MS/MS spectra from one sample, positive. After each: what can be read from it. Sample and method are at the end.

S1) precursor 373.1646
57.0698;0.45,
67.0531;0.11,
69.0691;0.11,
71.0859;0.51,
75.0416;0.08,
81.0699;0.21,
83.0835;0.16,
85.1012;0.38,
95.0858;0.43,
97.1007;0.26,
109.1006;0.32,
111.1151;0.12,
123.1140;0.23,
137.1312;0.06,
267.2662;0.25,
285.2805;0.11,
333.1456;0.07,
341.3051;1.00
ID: Fragments with one fitting formula: 109.1006 C8H13+, 97.1007 C7H13+, 95.0858 C7H11+, 85.1012 C6H13+, 81.0699 C6H9+, 71.0859 C5H11+, 69.0691 C5H9+, 57.0698 C4H9+. Eluted at 22.1 min.

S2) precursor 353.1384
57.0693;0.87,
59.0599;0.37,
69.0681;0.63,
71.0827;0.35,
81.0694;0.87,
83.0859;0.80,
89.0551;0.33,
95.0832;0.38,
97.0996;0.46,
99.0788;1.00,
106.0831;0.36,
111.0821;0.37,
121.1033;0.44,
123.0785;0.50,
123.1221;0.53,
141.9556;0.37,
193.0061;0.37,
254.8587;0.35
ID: Fragments with one fitting formula: 83.0859 C6H11+, 81.0694 C6H9+, 59.0599 C2H7N2+, 57.0693 C4H9+. Eluted at 22.1 min.

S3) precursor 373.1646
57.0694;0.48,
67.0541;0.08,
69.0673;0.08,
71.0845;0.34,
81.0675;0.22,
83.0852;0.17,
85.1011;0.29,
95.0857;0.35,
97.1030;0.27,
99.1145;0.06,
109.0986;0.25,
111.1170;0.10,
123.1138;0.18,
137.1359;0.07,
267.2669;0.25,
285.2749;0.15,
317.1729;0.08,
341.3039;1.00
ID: Fragments with one fitting formula: 111.1170 C8H15+, 95.0857 C7H11+, 85.1011 C6H13+, 83.0852 C6H11+, 71.0845 C5H11+, 67.0541 C5H7+, 57.0694 C4H9+. Eluted at 22.1 min.

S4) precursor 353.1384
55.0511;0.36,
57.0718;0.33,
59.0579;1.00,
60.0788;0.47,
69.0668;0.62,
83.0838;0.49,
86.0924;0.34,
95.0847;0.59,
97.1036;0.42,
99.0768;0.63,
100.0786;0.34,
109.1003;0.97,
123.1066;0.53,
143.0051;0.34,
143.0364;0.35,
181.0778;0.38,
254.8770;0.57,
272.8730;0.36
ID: Fragments with one fitting formula: 109.1003 C8H13+, 95.0847 C7H11+. Eluted at 22.1 min.

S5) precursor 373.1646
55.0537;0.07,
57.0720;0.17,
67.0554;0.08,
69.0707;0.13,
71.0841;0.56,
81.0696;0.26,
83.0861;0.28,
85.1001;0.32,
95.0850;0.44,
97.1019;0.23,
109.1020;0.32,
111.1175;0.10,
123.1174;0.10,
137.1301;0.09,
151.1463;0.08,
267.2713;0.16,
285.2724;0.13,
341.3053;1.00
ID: Fragments with one fitting formula: 123.1174 C9H15+, 111.1175 C8H15+, 95.0850 C7H11+, 85.1001 C6H13+, 83.0861 C6H11+, 81.0696 C6H9+, 55.0537 C4H7+. Eluted at 22.2 min.

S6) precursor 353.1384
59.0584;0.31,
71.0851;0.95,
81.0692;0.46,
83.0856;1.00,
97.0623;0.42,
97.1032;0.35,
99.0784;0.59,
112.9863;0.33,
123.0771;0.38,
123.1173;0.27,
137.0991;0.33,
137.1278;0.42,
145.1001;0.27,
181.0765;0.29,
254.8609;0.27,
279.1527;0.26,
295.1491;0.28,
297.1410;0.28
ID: Fragments with one fitting formula: 145.1001 C11H13+, 123.1173 C9H15+, 83.0856 C6H11+, 81.0692 C6H9+, 71.0851 C5H11+. Eluted at 22.2 min.

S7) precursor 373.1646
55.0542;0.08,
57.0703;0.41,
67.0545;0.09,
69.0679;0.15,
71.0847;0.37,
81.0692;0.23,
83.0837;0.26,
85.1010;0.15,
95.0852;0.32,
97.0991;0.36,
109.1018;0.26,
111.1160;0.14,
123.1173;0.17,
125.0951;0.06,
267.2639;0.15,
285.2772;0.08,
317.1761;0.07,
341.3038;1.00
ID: Fragments with one fitting formula: 123.1173 C9H15+, 111.1160 C8H15+, 109.1018 C8H13+, 95.0852 C7H11+, 85.1010 C6H13+, 81.0692 C6H9+, 71.0847 C5H11+, 67.0545 C5H7+, 57.0703 C4H9+, 55.0542 C4H7+. Eluted at 22.2 min.

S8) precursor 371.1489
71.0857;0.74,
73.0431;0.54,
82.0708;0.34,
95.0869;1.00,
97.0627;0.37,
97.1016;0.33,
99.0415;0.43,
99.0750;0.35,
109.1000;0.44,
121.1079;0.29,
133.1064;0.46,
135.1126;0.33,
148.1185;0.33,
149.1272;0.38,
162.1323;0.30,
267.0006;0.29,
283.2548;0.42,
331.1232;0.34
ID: Fragments with one fitting formula: 149.1272 C6H17N2O2+, 97.1016 C7H13+, 71.0857 C5H11+. Eluted at 22.3 min.

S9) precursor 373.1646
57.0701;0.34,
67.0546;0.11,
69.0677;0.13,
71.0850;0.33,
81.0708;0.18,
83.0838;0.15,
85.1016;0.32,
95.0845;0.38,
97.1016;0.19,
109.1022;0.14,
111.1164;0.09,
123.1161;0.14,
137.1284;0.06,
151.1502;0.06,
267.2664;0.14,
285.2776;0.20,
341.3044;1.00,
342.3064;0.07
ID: Fragments with one fitting formula: 123.1161 C9H15+, 111.1164 C8H15+, 97.1016 C7H13+, 95.0845 C7H11+, 85.1016 C6H13+, 71.0850 C5H11+, 67.0546 C5H7+, 57.0701 C4H9+. Eluted at 22.3 min.

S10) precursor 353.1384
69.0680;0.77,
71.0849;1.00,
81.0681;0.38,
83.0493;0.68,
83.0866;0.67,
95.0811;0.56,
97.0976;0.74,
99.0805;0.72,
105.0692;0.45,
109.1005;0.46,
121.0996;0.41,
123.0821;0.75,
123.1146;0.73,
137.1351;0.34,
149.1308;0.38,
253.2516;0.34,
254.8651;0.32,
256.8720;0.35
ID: Tentative composition C21H21O5+. This scan alone may not settle the call. Much of the strong signal is not assigned to this ion. Eluted at 22.3 min.

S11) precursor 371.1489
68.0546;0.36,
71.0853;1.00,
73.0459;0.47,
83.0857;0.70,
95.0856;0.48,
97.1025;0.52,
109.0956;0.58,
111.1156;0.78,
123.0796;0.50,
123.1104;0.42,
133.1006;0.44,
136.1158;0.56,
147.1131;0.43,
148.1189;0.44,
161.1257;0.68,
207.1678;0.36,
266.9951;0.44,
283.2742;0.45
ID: Tentative composition C21H23O6+. Much of the strong signal is not assigned to this ion. Eluted at 22.3 min.

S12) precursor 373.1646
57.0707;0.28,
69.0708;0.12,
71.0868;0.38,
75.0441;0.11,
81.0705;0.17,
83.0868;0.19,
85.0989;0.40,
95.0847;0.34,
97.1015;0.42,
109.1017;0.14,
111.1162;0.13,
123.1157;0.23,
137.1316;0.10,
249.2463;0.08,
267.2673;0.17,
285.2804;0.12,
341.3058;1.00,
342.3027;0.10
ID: Fragments with one fitting formula: 137.1316 C10H17+, 123.1157 C9H15+, 111.1162 C8H15+, 109.1017 C8H13+, 97.1015 C7H13+, 95.0847 C7H11+, 81.0705 C6H9+, 75.0441 C3H7O2+, 57.0707 C4H9+. Eluted at 22.4 min.

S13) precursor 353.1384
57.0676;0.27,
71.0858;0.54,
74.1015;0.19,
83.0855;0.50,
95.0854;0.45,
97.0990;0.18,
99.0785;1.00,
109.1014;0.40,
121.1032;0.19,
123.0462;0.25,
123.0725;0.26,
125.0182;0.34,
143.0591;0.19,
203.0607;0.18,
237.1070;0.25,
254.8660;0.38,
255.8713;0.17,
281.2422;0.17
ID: Tentative composition C21H21O5+. This scan alone may not settle the call. Much of the strong signal is not assigned to this ion. Eluted at 22.4 min.

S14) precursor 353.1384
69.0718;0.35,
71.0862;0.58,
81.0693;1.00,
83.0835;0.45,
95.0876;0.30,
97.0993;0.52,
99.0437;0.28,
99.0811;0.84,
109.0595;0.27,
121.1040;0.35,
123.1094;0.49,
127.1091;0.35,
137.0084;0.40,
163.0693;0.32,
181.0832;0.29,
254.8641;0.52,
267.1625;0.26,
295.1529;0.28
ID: Tentative composition C21H21O5+. Much of the strong signal is not assigned to this ion. Eluted at 22.4 min.

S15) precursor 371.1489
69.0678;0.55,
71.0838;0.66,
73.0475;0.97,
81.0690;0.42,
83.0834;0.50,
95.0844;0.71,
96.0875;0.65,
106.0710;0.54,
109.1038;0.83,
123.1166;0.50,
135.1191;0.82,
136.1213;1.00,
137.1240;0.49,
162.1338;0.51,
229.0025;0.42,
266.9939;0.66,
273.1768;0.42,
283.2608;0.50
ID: Tentative composition C21H23O6+. Another ion of the same compound would help confirm this. Much of the strong signal is not assigned to this ion. Eluted at 22.5 min.

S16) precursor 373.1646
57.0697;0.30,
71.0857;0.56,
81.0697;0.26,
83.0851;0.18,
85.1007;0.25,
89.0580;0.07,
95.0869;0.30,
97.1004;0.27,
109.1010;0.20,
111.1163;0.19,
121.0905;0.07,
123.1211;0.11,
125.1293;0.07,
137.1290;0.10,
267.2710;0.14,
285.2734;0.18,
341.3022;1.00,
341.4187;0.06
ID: Fragments with one fitting formula: 111.1163 C8H15+, 109.1010 C8H13+, 97.1004 C7H13+, 85.1007 C6H13+, 83.0851 C6H11+, 81.0697 C6H9+, 71.0857 C5H11+, 57.0697 C4H9+. Eluted at 22.5 min.

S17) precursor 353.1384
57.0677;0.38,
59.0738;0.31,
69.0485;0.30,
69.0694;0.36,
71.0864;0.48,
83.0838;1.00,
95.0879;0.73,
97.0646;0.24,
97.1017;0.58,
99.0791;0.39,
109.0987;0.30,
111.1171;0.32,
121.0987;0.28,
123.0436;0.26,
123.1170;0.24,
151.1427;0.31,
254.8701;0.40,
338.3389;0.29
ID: Tentative composition C21H21O5+. This scan alone may not settle the call. Much of the strong signal is not assigned to this ion. Eluted at 22.5 min.

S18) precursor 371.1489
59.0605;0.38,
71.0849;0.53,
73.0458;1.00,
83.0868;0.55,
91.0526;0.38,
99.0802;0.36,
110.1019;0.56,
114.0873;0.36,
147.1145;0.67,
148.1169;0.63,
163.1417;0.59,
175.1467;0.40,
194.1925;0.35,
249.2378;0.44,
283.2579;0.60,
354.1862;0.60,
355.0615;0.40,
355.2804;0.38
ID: Fragments with one fitting formula: 71.0849 C5H11+, 59.0605 C2H7N2+. Eluted at 22.5 min.

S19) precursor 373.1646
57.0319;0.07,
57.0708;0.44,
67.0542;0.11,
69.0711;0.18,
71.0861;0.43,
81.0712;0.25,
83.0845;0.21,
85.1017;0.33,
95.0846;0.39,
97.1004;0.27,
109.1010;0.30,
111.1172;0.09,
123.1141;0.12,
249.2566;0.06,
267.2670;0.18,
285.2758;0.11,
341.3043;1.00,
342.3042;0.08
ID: Fragments with one fitting formula: 111.1172 C8H15+, 109.1010 C8H13+, 97.1004 C7H13+, 95.0846 C7H11+, 85.1017 C6H13+, 83.0845 C6H11+, 71.0861 C5H11+, 67.0542 C5H7+. Eluted at 22.5 min.

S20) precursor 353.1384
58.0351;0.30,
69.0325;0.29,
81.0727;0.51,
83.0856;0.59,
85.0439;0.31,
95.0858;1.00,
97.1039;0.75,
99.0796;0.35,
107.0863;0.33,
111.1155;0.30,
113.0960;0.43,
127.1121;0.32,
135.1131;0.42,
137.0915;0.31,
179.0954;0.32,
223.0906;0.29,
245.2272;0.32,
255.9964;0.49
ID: Tentative composition C21H21O5+. Much of the strong signal is not assigned to this ion. Eluted at 22.6 min.

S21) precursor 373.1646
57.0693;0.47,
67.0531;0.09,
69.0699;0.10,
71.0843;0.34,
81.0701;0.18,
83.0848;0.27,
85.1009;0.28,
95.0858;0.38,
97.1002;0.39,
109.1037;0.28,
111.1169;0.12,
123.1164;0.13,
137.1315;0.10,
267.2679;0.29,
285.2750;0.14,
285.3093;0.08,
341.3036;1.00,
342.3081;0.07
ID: Fragments with one fitting formula: 137.1315 C10H17+, 123.1164 C9H15+, 111.1169 C8H15+, 97.1002 C7H13+, 95.0858 C7H11+, 85.1009 C6H13+, 83.0848 C6H11+, 81.0701 C6H9+, 69.0699 C5H9+, 57.0693 C4H9+. Eluted at 22.6 min.

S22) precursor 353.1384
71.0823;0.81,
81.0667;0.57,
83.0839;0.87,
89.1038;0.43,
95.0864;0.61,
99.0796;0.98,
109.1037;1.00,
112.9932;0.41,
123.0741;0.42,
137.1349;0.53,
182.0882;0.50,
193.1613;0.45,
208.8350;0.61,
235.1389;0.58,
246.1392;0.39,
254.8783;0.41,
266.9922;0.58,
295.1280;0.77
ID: Tentative composition C21H21O5+. This scan alone may not settle the call. Much of the strong signal is not assigned to this ion. Eluted at 22.6 min.

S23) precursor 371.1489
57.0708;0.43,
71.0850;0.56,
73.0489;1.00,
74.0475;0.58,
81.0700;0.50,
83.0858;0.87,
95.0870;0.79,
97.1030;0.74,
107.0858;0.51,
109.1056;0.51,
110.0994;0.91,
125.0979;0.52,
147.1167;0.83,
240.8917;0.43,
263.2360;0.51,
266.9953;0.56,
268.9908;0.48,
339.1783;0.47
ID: Fragments with one fitting formula: 147.1167 C11H15+, 107.0858 C8H11+, 83.0858 C6H11+, 81.0700 C6H9+, 71.0850 C5H11+. Eluted at 22.6 min.

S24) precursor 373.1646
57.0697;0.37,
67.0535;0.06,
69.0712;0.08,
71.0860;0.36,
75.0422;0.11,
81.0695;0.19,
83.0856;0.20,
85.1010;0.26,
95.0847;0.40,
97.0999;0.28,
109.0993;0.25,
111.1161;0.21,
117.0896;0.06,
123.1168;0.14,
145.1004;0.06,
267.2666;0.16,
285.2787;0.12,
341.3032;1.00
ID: Fragments with one fitting formula: 145.1004 C11H13+, 123.1168 C9H15+, 111.1161 C8H15+, 97.0999 C7H13+, 95.0847 C7H11+, 85.1010 C6H13+, 83.0856 C6H11+, 81.0695 C6H9+, 71.0860 C5H11+, 67.0535 C5H7+, 57.0697 C4H9+. Eluted at 22.7 min.

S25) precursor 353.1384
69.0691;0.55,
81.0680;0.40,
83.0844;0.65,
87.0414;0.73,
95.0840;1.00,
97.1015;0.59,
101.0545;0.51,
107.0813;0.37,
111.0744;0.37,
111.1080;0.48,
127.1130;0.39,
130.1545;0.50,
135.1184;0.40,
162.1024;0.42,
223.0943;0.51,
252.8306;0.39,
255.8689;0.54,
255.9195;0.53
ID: Fragments with one fitting formula: 107.0813 C3H11N2O2+, 97.1015 C7H13+, 83.0844 C6H11+, 69.0691 C5H9+. Eluted at 22.7 min.

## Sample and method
Sample origin: Homo sapiens
MS platform: 6520 Quadrupole Time-of-Flight LC/MS
Study design: In vitro metabolism of curcumin by human liver microsomes, analysed by LC-MS to detect curcumin metabolites.
Preparation in this study: Curcumin incubated with human liver microsomes in vitro; analysed by LC-QTOF MS on an Agilent 6520.
Material: human liver microsomes
Treatment: curcumin
Setting: in vitro incubation
Study: curcumin metabolite by human liver microsomes in vitro
Repository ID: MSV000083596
